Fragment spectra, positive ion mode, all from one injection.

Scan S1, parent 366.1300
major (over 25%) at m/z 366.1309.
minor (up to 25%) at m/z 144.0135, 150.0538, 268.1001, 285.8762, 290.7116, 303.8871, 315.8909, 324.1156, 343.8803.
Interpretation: Composition C19H21NNaO5+; not identified further. Another ion of the same compound would help confirm this. RT 4.2 min.

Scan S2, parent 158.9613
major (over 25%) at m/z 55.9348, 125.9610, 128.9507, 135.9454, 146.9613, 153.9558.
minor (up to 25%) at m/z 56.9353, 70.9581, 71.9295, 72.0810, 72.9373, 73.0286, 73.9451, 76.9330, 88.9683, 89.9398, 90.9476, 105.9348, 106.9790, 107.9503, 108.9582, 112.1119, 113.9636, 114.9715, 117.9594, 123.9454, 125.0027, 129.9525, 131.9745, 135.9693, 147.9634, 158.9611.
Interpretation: Likely inorganic or metal-containing ion. Confidence 0.80. RT 4.2 min.

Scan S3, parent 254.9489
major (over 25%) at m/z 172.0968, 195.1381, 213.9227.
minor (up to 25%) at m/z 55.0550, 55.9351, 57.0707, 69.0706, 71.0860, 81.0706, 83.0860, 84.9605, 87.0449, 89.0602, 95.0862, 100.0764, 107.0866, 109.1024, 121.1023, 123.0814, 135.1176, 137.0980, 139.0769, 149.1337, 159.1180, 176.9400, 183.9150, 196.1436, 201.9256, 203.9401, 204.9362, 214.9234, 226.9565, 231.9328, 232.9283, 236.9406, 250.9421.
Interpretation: Likely inorganic or metal-containing ion. This scan alone may not settle the call. Confidence 0.78. RT 4.2 min.

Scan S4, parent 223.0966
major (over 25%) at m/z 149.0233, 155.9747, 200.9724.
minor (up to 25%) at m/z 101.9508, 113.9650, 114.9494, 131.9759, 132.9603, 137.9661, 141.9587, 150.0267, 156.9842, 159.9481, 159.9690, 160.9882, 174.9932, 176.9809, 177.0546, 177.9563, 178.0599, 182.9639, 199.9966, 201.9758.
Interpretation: Best structure, with high confidence: Diethyl phthalate, CCOC(=O)c1ccccc1C(=O)OCC (C12H14O4, [M+H]+). Much of the strong signal is not assigned to this ion. RT 4.3 min.

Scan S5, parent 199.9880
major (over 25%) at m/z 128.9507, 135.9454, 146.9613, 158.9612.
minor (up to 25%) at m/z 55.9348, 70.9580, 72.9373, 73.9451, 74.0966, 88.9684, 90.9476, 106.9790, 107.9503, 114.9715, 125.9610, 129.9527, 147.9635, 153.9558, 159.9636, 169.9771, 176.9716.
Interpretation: Likely inorganic or metal-containing ion. Confidence 0.80. RT 4.2 min.

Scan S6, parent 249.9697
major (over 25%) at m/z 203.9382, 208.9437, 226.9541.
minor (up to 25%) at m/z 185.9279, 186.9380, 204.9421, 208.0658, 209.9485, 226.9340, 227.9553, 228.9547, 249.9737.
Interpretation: Likely inorganic or metal-containing ion. Confidence 0.80. RT 4.2 min.

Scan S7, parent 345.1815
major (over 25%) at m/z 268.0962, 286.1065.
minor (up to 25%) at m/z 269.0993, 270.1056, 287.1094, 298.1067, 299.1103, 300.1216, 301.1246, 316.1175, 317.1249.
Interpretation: Tentative composition C19H25N2O4+. This scan alone may not settle the call. Confidence 0.74. RT 4.2 min.
Fragment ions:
268.0962 C16H14NO3+
286.1065 C16H16NO4+
300.1216 C17H18NO4+
Structure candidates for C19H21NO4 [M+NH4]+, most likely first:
CC(C)OC(=O)c1cc2cc3c4c(c2oc1=O)CCCN4CCC3 (27%)
other (73%)

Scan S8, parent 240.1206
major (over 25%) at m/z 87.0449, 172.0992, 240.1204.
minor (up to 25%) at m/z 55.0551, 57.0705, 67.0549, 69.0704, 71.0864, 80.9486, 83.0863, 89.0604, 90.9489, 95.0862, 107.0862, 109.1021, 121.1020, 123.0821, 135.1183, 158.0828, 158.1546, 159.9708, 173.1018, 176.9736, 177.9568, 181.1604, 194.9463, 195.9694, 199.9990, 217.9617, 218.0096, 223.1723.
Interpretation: No confident match or formula. RT 4.2 min.

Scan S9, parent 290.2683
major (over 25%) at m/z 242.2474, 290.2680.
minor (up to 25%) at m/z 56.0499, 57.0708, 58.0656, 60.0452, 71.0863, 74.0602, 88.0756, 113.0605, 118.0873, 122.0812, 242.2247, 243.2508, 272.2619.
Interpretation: C16H36NO3+; most likely C16H35NO3 as [M+H]+. No structure assigned. Class: Organonitrogen compounds. Confidence 0.90. RT 4.2 min.
Fragment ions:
56.0499 C3H6N+
57.0708 C4H9+
58.0656 C3H8N+
71.0863 C5H11+
74.0602 C3H8NO+
88.0756 C4H10NO+
122.0812 C4H12NO3+
242.2474 C15H32NO+
290.2680 precursor
Structure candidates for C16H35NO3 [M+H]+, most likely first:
N,N-bis(2-hydroxyethyl)dodecan-1-amine oxide, CCCCCCCCCCCC[N+]([O-])(CCO)CCO (49%)
other (51%)

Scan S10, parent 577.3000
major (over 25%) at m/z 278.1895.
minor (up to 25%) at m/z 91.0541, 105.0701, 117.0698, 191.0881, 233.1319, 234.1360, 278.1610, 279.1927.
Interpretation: Not annotated. RT 4.2 min.

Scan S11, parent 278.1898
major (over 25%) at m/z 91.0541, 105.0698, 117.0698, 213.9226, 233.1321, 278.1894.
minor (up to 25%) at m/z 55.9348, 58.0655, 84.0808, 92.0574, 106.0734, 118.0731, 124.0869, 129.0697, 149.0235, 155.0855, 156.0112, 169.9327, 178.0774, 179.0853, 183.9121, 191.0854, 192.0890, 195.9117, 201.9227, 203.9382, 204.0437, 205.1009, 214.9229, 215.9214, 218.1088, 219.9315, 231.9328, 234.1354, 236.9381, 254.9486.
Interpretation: Composition C20H24N+; not identified further. Class: Dibenzocycloheptenes. Confidence 1.00. RT 4.2 min.
Fragment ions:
58.0655 C3H8N+
84.0808 C5H10N+
91.0541 C7H7+
105.0698 C8H9+
117.0698 C9H9+
129.0697 C10H9+
155.0855 C12H11+
179.0853 C14H11+
191.0854 C15H11+
205.1009 C16H13+
218.1088 C17H14+•
233.1321 C18H17+
278.1894 precursor

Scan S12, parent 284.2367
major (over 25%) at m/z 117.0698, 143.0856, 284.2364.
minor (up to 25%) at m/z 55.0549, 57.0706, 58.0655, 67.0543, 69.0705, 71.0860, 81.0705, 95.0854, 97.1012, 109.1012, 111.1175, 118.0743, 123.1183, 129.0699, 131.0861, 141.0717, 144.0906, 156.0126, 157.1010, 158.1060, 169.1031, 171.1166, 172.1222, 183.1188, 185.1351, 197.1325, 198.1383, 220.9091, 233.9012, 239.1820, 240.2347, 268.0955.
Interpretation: C20H30N+; most likely C20H29N as [M+H]+. No structure assigned. Confidence 0.89. RT 4.2 min.
Fragment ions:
58.0655 C3H8N+
67.0543 C5H7+
69.0705 C5H9+
81.0705 C6H9+
95.0854 C7H11+
109.1012 C8H13+
117.0698 C9H9+
129.0699 C10H9+
131.0861 C10H11+
143.0856 C11H11+
157.1010 C12H13+
171.1166 C13H15+
197.1325 C15H17+
284.2364 precursor
Structure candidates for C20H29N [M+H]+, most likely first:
CN(C)CCC=C1c2ccccc2CCC2CCCCC12 (28%)
other (72%)

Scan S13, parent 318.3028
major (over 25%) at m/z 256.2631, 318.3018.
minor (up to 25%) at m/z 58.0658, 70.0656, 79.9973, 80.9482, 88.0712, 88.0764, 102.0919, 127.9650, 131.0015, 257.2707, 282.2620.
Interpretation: No confident match or formula. RT 4.2 min.

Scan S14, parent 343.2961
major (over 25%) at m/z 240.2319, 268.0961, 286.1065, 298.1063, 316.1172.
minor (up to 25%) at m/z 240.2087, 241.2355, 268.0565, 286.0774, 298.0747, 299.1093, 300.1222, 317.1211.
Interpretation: Tentative composition C19H39N2O3+. This scan alone may not settle the call. Much of the strong signal is not assigned to this ion. RT 4.2 min.

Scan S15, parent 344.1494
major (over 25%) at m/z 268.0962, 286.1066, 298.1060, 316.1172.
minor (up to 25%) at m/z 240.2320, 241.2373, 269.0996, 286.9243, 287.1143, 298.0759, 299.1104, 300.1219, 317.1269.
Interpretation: C19H22NO5+; most likely C19H21NO5 as [M+H]+. No structure assigned. Confidence 0.84. RT 4.2 min.
Fragment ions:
268.0962 C16H14NO3+
286.1066 C16H16NO4+
298.1060 C17H16NO4+
300.1219 C17H18NO4+
316.1172 C17H18NO5+

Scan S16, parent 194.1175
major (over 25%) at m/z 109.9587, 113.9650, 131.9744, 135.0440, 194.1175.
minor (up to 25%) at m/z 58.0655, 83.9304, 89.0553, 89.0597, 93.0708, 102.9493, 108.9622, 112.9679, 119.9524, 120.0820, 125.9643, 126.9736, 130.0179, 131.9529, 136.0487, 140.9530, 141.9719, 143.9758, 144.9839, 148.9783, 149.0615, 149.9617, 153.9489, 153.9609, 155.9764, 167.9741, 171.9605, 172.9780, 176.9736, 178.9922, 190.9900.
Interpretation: Tentative composition C11H16NO2+. RT 4.2 min.

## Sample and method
Instrument: Q Exactive
Preparation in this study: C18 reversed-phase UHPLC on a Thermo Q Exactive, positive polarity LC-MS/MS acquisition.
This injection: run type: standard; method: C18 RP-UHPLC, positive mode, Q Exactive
Project: ONR HumanStudy
Accession: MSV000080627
